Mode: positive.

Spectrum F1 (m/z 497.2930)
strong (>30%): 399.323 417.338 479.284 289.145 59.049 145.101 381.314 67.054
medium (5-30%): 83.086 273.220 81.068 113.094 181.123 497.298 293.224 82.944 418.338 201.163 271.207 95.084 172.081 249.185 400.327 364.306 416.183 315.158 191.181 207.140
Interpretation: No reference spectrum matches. No formula scored well. Losses from the precursor: H2O to 479.284, SO3 to 417.338. By mass alone: 145.101 C11H13+, 83.086 C6H11+, 67.054 C5H7+, 59.049 C3H7O+. Retention 62 s.

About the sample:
Species: Tunicata
Acquired on: 6545 Q-TOF LC/MS
Preparation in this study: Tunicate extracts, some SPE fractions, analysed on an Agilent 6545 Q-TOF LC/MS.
Method: Agilent 6545 Q-TOF LC/MS
Material: tunicate
Title: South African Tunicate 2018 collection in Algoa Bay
